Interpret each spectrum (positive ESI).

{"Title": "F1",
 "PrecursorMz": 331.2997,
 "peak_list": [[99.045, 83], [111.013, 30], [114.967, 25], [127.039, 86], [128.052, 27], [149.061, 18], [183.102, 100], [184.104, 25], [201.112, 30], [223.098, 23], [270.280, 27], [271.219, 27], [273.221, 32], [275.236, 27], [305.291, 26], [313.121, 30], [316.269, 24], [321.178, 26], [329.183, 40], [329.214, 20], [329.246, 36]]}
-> Precursor loses C4H8 to 275.236. Low-mass fragments fit 99.045 C5H7O2+. Eluted at 563 s.

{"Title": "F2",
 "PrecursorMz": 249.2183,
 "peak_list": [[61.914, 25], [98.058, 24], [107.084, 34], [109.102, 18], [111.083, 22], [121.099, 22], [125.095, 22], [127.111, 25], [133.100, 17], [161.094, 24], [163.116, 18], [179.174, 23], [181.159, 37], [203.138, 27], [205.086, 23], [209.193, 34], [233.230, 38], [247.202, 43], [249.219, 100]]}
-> Ion formula C15H30NaO+; adduct and structure open. This ion alone may not settle the call. Eluted at 584 s.

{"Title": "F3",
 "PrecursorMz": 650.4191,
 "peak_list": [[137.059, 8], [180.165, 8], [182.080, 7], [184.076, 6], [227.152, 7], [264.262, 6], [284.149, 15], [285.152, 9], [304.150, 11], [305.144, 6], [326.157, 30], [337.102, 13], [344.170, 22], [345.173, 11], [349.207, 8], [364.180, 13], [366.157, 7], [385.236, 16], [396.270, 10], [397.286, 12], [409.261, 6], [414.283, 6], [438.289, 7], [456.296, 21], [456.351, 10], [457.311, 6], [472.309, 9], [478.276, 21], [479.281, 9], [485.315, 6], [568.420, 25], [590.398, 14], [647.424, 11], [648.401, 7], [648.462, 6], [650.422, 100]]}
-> Precursor loses C2H4O2 to 590.398. Formula candidates: C36H61NO7P+ (96% of fragment height). Eluted at 595 s.

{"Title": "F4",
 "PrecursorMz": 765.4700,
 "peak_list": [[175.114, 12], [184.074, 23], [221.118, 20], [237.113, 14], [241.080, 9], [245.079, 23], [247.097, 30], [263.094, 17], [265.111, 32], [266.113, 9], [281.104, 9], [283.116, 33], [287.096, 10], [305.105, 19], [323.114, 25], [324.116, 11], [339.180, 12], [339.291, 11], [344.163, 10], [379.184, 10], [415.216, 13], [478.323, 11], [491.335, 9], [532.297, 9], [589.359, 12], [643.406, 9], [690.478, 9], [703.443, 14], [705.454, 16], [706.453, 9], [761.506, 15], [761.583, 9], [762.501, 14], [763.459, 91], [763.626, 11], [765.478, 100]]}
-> Precursor loses C2H4O2 to 705.454. Eluted at 638 s.

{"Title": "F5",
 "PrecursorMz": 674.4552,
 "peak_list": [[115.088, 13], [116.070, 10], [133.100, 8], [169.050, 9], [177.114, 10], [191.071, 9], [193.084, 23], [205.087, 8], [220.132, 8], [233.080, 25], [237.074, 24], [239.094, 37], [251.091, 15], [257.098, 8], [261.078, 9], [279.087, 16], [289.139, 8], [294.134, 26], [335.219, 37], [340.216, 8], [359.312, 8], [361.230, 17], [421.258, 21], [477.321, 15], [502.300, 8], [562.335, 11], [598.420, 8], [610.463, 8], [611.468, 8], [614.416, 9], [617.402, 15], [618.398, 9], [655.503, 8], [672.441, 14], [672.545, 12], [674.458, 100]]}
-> Precursor loses C4H8 to 618.398. Low-mass fragments fit 116.070 C5H10NO2+. Eluted at 646 s.

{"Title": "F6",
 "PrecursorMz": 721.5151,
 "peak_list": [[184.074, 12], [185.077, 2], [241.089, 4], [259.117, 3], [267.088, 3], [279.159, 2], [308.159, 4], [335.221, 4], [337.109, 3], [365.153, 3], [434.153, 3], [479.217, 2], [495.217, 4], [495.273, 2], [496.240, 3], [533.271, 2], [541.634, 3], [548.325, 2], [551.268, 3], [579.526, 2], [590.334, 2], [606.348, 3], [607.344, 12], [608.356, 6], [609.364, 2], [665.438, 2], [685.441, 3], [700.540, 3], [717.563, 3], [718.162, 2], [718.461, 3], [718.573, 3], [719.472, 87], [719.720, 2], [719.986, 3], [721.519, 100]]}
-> Ion formula probably C40H75NaO7P+. This ion alone may not settle the call. Eluted at 651 s.

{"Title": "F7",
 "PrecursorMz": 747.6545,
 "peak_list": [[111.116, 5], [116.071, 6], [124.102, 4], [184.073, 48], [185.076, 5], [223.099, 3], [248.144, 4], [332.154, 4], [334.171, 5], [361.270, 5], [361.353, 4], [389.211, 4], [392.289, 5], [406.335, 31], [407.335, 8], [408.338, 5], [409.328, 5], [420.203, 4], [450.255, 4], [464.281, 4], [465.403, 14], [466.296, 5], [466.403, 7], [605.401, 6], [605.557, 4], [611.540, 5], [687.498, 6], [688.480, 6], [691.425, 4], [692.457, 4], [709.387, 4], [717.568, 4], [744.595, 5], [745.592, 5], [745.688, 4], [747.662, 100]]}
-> Low-mass fragments fit 116.071 C5H10NO2+, 111.116 C8H15+. Eluted at 655 s.

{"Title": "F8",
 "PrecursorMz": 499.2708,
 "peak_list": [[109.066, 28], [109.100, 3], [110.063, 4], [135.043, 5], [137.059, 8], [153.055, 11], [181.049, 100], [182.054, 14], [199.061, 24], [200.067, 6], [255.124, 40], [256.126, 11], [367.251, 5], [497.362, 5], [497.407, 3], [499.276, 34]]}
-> Low-mass fragments fit 109.066 C7H9O+. Formula candidates: C29H39O7+ (82% of fragment height). Eluted at 663 s.

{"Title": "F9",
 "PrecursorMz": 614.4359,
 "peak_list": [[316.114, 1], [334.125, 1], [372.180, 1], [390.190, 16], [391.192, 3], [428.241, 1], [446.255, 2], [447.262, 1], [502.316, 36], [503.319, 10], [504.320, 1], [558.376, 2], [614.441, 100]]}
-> Formula candidates: C30H65NO9P+ (84% of fragment height). Eluted at 667 s.

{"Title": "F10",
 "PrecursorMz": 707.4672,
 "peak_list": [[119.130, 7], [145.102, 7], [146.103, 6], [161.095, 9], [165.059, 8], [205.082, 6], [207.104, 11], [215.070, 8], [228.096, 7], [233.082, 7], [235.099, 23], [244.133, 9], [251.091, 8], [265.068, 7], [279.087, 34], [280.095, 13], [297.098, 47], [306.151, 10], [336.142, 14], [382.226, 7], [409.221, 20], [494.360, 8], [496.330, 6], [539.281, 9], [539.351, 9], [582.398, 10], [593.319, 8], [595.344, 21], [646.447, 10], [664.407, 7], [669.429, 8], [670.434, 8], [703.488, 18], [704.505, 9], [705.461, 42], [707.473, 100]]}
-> Low-mass fragments fit 145.102 C11H13+, 119.130 C4H15N4+. Eluted at 668 s.

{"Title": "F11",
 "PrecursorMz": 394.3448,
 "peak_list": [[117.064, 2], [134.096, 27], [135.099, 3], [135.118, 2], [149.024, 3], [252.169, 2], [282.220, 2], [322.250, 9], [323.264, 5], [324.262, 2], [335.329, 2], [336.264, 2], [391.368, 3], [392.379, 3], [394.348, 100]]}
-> Likely DODPA, CC(C)(C)CC(C)(C)c1ccc(Nc2ccc(C(C)(C)CC(C)(C)C)cc2)cc1 (C28H43N, [M+H]+). This scan alone may not settle the call. Eluted at 676 s.
Chance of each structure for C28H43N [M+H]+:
- 0.70 DODPA, CC(C)(C)CC(C)(C)c1ccc(Nc2ccc(C(C)(C)CC(C)(C)C)cc2)cc1
- 0.30 other
Annotated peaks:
- m/z 394.348 C28H44N+ (precursor)
- m/z 282.220 C20H28N+ (piece *c1ccc(Nc2ccc(C(C)(C)CC(C)(C)C)cc2)cc1)
- m/z 135.118 C10H15+
- m/z 134.096 C9H12N+

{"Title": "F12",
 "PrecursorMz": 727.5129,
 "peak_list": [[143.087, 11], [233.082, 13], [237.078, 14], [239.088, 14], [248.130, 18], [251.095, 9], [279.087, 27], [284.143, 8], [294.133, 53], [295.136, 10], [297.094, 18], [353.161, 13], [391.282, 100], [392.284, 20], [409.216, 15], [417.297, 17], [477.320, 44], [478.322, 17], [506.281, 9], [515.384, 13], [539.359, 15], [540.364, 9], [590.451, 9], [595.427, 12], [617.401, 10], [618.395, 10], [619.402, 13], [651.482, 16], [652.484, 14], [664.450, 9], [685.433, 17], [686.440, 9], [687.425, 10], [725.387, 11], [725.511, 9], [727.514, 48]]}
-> Precursor loses C2H5NO2 to 652.484. Low-mass fragments fit 143.087 C11H11+. Eluted at 694 s.

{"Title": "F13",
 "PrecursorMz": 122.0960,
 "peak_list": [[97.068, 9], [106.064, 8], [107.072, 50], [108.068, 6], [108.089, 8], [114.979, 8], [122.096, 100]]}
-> Ion formula probably C8H12N+. This scan alone may not settle the call. Eluted at 698 s.

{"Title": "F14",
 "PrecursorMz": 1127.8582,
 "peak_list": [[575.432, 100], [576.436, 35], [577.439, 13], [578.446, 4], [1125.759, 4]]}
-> Ion formula C66H120NaO12+; adduct and structure open. This ion alone may not settle the call. Some main peaks are unassigned, so the spectrum may be mixed. Eluted at 722 s.

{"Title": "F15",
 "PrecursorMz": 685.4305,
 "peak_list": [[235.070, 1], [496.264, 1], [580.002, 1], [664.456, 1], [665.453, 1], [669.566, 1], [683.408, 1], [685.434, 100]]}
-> Ion formula probably C42H63NaO4P+. This ion alone may not settle the call. Eluted at 767 s.

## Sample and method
Sample origin: Tunicata
MS platform: Bruker Maxis qTOF
Preparation in this study: Tunicate extracts analysed on a Bruker Maxis qTOF mass spectrometer.
Study design: Extracts of South African tunicates were profiled by LC-MS/MS for molecular networking. The runs are individual collected specimens with no designed comparison.
Method: Bruker Maxis qTOF
Material: tunicate extract
Setting: South Africa marine collection
Dataset: South African Tunicate Collection
Keywords: Tunicates
